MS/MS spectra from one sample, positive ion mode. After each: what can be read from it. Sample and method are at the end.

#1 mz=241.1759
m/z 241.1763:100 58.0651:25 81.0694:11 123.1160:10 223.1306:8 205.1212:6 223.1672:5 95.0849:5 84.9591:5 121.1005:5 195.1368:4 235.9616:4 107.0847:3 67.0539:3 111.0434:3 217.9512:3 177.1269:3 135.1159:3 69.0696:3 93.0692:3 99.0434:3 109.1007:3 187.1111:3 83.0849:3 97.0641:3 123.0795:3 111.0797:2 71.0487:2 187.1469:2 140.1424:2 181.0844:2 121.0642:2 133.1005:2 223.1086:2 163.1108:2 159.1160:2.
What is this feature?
Tentative composition C12H26NaO3+. RT 6.3 min.

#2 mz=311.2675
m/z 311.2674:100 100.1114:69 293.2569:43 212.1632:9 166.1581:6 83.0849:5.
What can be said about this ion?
[M+H]+ of C18H34N2O2; best candidate, uncertain: 1,8-diazacycloicosane-9,20-dione, O=C1CCCCCCCCCCC(=O)NCCCCCCN1. Estimated probability 0.52. RT 6.6 min.
Assigned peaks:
- 311.2674 precursor
- 293.2569 C18H33N2O+ (H2O lost)
- 212.1632 C12H22NO2+ (C6H13N lost)
- 166.1581 C11H20N+
- 100.1114 C6H14N+
- 83.0849 C6H11+
Chance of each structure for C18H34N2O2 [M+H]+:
- 52% 1,8-diazacycloicosane-9,20-dione, O=C1CCCCCCCCCCC(=O)NCCCCCCN1
- 48% other

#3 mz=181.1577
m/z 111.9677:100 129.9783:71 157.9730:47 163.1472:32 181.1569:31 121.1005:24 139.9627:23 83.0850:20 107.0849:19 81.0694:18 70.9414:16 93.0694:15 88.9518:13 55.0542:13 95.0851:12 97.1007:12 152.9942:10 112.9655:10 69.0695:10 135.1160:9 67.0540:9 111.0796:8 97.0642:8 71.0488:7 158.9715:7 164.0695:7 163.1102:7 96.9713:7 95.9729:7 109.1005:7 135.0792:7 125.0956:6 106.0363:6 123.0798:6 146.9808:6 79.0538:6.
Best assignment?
Composition C12H21O+; not identified further. Some main peaks are unassigned, so the spectrum may be mixed. RT 6.4 min.

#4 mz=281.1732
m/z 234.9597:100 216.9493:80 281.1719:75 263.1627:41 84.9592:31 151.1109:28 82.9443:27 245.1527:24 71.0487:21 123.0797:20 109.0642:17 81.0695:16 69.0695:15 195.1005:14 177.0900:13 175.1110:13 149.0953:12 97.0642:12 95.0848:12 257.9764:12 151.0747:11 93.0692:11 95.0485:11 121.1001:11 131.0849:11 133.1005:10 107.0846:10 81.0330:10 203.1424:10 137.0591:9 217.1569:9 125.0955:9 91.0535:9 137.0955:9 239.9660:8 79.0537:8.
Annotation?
Composition C16H25O4+; not identified further. Estimated probability 0.99. RT 6.7 min.
Assigned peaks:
- 281.1719 precursor
- 263.1627 C16H23O3+ (H2O lost)
- 245.1527 C16H21O2+ (2 H2O lost)
- 217.1569 C15H21O+ (CH2O2 + H2O lost)
- 203.1424 C14H19O+ (C2H6O3 lost)
- 195.1005 C11H15O3+ (C5H10O lost)
- 177.0900 C11H13O2+
- 175.1110 C12H15O+
- 151.1109 C10H15O+
- 151.0747 C9H11O2+
- 149.0953 C10H13O+
- 137.0955 C9H13O+
- 137.0591 C8H9O2+
- 133.1005 C10H13+
- 131.0849 C10H11+
- 125.0955 C8H13O+
- 123.0797 C8H11O+
- 121.1001 C9H13+
- 109.0642 C7H9O+
- 107.0846 C8H11+
- 97.0642 C6H9O+
- 95.0848 C7H11+
- 95.0485 C6H7O+
- 93.0692 C7H9+
- 91.0535 C7H7+
- 81.0695 C6H9+
- 81.0330 C5H5O+
- 79.0537 C6H7+
- 71.0487 C4H7O+
- 69.0695 C5H9+

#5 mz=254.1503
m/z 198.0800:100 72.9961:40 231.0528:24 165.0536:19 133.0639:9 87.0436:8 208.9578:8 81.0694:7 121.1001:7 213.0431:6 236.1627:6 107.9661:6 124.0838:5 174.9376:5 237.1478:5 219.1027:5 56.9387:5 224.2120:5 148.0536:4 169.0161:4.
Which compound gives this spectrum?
Small ions: 121.1001 C9H13+, 87.0436 C4H7O2+, 81.0694 C6H9+. No formula scored well. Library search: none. RT 6.4 min.

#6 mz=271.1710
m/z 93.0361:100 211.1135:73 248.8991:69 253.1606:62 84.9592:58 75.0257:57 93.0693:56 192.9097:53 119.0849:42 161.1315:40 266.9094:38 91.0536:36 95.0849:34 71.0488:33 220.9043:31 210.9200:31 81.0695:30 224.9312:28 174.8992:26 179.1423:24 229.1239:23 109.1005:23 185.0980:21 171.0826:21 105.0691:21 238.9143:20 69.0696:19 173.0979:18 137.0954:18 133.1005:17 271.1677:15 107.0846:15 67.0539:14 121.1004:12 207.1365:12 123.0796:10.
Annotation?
Neutral losses: H2O to 253.1606, C3H6 to 229.1239. Small ions: 137.0954 C9H13O+, 123.0796 C8H11O+, 121.1004 C9H13+, 109.1005 C8H13+, 107.0846 C8H11+, 95.0849 C7H11+, 93.0693 C7H9+, 81.0695 C6H9+, 71.0488 C4H7O+, 69.0696 C5H9+, 67.0539 C5H7+. No formula scored well. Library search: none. RT 6.4 min.

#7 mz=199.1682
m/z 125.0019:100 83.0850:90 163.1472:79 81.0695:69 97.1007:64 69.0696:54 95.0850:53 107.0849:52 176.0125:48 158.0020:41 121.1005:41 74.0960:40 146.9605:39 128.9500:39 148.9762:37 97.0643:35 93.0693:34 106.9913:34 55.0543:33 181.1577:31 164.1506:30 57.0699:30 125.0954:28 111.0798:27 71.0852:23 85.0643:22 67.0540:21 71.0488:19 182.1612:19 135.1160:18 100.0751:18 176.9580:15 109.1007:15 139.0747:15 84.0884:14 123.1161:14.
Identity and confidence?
Composition C12H23O2+; not identified further. Estimated probability 1.00. RT 6.4 min.
Assigned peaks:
- 181.1577 C12H21O+ (H2O lost)
- 163.1472 C12H19+ (2 H2O lost)
- 135.1160 C10H15+ (C2H8O2 lost)
- 125.0954 C8H13O+ (C4H10O lost)
- 123.1161 C9H15+ (C3H8O2 lost)
- 121.1005 C9H13+ (C3H10O2 lost)
- 111.0798 C7H11O+ (C5H12O lost)
- 109.1007 C8H13+ (C4H10O2 lost)
- 107.0849 C8H11+ (C4H12O2 lost)
- 97.1007 C7H13+
- 97.0643 C6H9O+
- 95.0850 C7H11+
- 93.0693 C7H9+
- 85.0643 C5H9O+
- 83.0850 C6H11+
- 81.0695 C6H9+
- 71.0852 C5H11+
- 71.0488 C4H7O+
- 69.0696 C5H9+
- 67.0540 C5H7+
- 57.0699 C4H9+
- 55.0543 C4H7+

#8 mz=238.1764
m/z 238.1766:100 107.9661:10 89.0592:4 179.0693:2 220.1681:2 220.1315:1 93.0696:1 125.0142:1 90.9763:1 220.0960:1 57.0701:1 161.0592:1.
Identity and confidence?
Composition C12H25NNaO2+; not identified further. This ion alone may not settle the call. RT 6.4 min.

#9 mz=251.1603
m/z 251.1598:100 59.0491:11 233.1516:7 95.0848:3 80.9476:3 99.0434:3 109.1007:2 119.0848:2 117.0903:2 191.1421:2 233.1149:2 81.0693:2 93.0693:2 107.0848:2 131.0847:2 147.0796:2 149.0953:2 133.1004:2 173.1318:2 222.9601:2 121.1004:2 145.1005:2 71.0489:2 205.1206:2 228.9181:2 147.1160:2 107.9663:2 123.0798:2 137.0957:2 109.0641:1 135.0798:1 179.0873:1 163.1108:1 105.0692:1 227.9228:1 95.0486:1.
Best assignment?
Small ions: 117.0903 C6H13O2+, 109.1007 C8H13+, 99.0434 C5H7O2+, 95.0848 C7H11+, 81.0693 C6H9+, 71.0489 C4H7O+, 59.0491 C3H7O+. No formula scored well. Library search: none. RT 6.6 min.

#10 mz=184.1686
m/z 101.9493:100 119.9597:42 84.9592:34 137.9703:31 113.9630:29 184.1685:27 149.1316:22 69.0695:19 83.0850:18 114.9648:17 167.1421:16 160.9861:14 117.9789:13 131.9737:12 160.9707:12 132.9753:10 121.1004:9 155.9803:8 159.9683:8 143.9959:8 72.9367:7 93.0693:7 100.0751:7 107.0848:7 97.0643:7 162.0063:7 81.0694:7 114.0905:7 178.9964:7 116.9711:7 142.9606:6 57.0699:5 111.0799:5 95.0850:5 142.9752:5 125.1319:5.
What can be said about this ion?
Composition C11H22NO+; not identified further. Some main peaks are unassigned, so the spectrum may be mixed. RT 6.2 min.

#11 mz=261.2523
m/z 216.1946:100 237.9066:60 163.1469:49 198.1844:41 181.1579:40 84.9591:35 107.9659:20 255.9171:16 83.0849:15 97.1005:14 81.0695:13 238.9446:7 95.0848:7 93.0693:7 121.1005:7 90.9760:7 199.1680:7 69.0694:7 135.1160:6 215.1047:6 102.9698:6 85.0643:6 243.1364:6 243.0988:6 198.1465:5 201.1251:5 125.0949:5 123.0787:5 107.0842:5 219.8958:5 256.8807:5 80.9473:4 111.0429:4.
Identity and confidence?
Tentative composition C14H33N2O2+. RT 6.4 min.

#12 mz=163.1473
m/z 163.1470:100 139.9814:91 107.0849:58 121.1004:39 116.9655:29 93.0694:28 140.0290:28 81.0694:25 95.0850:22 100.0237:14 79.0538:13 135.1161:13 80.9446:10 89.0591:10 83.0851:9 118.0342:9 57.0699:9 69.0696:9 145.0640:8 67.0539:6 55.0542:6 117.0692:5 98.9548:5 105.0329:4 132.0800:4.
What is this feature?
Composition C12H19+; not identified further. Estimated probability 0.96. RT 6.4 min.
Assigned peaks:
- 163.1470 precursor
- 135.1161 C10H15+ (C2H4 lost)
- 121.1004 C9H13+ (C3H6 lost)
- 107.0849 C8H11+ (C4H8 lost)
- 95.0850 C7H11+ (C5H8 lost)
- 93.0694 C7H9+ (C5H10 lost)
- 83.0851 C6H11+ (C6H8 lost)
- 81.0694 C6H9+ (C6H10 lost)
- 79.0538 C6H7+ (C6H12 lost)
- 69.0696 C5H9+ (C7H10 lost)
- 67.0539 C5H7+ (C7H12 lost)
- 57.0699 C4H9+
- 55.0542 C4H7+

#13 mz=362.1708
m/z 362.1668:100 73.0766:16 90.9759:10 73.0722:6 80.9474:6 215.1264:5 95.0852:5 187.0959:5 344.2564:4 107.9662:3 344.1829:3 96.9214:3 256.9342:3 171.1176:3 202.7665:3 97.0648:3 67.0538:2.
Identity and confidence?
Small ions: 95.0852 C7H11+, 67.0538 C5H7+. No formula scored well. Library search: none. RT 6.3 min.

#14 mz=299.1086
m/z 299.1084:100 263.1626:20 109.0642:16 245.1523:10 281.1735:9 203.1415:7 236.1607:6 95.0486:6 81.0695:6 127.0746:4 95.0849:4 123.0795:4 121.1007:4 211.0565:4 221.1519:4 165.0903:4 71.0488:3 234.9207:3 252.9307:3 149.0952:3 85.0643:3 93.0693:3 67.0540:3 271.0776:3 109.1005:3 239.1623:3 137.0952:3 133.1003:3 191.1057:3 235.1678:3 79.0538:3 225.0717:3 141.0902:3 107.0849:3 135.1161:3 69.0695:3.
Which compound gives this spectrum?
Tentative composition C12H20NaO7+. This ion alone may not settle the call. Estimated probability 0.86. RT 6.4 min.
Assigned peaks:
- 299.1084 precursor
- 271.0776 C10H16NaO7+ (C2H4 lost)
- 225.0717 C9H14NaO5+ (C3H6O2 lost)
- 211.0565 C8H12NaO5+ (C4H8O2 lost)
- 165.0903 C10H13O2+
- 149.0952 C10H13O+
- 141.0902 C8H13O2+
- 137.0952 C9H13O+
- 135.1161 C10H15+
- 133.1003 C10H13+
- 127.0746 C7H11O2+
- 123.0795 C8H11O+
- 121.1007 C9H13+
- 109.1005 C8H13+
- 109.0642 C7H9O+
- 107.0849 C8H11+
- 95.0849 C7H11+
- 95.0486 C6H7O+
- 93.0693 C7H9+
- 85.0643 C5H9O+
- 81.0695 C6H9+
- 79.0538 C6H7+
- 71.0488 C4H7O+
- 69.0695 C5H9+
- 67.0540 C5H7+

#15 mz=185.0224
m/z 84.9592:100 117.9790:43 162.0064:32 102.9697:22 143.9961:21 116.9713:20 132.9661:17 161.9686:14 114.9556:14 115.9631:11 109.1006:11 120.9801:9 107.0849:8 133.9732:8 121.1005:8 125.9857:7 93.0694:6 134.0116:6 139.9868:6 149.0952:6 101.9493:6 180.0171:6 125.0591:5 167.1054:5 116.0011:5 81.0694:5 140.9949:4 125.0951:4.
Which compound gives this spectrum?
Likely inorganic or metal-containing ion. A better scan would help confirm this. Estimated probability 0.78. RT 6.6 min.

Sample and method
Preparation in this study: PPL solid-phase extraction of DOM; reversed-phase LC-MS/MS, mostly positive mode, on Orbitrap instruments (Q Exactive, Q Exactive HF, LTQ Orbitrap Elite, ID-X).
Run type: pooled QC
Method: laboratory 30
Dataset: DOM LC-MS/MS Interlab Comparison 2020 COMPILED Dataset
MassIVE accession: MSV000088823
